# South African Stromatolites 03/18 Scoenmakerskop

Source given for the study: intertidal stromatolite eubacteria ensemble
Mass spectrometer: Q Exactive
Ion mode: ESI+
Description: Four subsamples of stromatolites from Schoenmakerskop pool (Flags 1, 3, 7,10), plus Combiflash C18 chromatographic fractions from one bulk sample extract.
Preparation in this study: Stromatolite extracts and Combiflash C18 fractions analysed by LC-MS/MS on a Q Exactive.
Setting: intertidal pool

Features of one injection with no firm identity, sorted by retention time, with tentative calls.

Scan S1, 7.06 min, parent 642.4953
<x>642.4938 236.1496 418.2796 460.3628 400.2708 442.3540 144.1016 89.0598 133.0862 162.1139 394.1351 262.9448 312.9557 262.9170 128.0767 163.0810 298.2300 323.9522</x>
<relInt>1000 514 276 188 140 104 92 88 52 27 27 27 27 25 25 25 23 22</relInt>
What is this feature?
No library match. Ranked ion formulas (unconfirmed): C36H68NO8+ (70% of fragment height). Under C36H68NO8+: main product ions: 460.3628 C25H50NO6+, 442.3540 C25H48NO5+, 418.2796 C21H40NO7+, 400.2708 C21H38NO6+, 236.1496 C10H22NO5+, 144.1016 C7H14NO2+.

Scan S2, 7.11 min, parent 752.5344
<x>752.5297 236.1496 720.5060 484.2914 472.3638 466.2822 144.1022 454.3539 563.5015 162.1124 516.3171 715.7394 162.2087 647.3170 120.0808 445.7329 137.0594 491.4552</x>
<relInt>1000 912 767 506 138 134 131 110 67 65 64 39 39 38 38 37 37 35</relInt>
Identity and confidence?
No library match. Ranked ion formulas (unconfirmed): C42H74NO10+ (78% of fragment height). By mass alone: 144.1022 C7H14NO2+.

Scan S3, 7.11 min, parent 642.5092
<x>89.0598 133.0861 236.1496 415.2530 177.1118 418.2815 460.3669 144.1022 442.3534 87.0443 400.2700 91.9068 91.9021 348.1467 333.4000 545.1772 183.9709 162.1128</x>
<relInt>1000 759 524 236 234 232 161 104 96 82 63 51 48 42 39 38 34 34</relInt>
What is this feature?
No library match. No formula scored well. By mass alone: 144.1022 C7H14NO2+, 133.0861 C6H13O3+, 89.0598 C4H9O2+, 87.0443 C4H7O2+. Often a marker: 133.0861 (polyethylene glycol unit), 89.0598 (polyethylene glycol unit); isomers are possible.

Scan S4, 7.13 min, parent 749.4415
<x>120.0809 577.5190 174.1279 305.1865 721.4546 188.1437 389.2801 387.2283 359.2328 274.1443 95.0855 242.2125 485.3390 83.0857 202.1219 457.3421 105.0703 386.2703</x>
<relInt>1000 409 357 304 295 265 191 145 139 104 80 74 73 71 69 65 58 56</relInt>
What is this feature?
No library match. No formula scored well. By mass alone: 174.1279 C12H16N+, 120.0809 C8H10N+, 105.0703 C8H9+, 95.0855 C7H11+, 83.0857 C6H11+. Often a marker: 120.0809 (phenylalanine immonium); isomers are possible.

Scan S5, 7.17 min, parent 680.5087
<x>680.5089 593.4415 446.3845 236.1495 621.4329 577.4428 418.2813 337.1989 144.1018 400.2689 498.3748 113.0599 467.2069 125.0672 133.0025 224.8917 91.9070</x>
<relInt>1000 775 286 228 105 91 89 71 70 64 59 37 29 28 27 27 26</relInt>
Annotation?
Best ion formula, uncertain: C37H71NNaO8+.
Peaks:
680.5089 = C37H71NNaO8+ (precursor)
621.4329 = C34H62NaO8+
577.4428 = C33H62NaO6+
446.3845 = C25H52NO5+
418.2813 = C21H40NO7+
337.1989 = C17H30NaO5+
236.1495 = C10H22NO5+
144.1018 = C7H14NO2+
113.0599 = C6H9O2+

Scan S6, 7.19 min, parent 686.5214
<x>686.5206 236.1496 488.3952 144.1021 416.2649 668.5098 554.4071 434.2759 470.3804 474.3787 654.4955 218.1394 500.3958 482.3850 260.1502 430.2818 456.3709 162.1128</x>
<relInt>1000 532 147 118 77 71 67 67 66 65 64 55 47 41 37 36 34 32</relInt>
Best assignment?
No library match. Ranked ion formulas (unconfirmed): C38H72NO9+ (95% of fragment height). If right, neutral C38H71NO9, [M+H]+. Under C38H72NO9+: peaks explained: 668.5098 C38H70NO8+, 654.4955 C37H68NO8+, 554.4071 C31H56NO7+, 500.3958 C28H54NO6+, 488.3952 C27H54NO6+, 482.3850 C28H52NO5+, 474.3787 C26H52NO6+, 456.3709 C26H50NO5+, 434.2759 C21H40NO8+, 430.2818 C22H40NO7+, 416.2649 C21H38NO7+, 260.1502 C12H22NO5+, 236.1496 C10H22NO5+, 218.1394 C10H20NO4+, 162.1128 C7H16NO3+, 144.1021 C7H14NO2+. Mass differences fit H2O to 668.5098, CH4O to 654.4955.

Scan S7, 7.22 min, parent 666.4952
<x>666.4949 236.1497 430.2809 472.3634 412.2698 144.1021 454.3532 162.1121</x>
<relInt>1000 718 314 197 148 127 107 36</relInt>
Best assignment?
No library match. Ranked ion formulas (unconfirmed): C38H68NO8+ (87% of fragment height). If right, neutral C38H67NO8, [M+H]+. Under C38H68NO8+: fragments: 472.3634 C26H50NO6+, 454.3532 C26H48NO5+, 430.2809 C22H40NO7+, 412.2698 C22H38NO6+, 236.1497 C10H22NO5+, 162.1121 C7H16NO3+, 144.1021 C7H14NO2+.

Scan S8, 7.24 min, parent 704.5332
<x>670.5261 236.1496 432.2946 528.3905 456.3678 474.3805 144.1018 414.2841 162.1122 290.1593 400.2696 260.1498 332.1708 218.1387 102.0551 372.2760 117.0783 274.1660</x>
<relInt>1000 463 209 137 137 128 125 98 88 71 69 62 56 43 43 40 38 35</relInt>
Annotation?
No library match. Ranked ion formulas (unconfirmed): C38H74NO10+ (97% of fragment height).
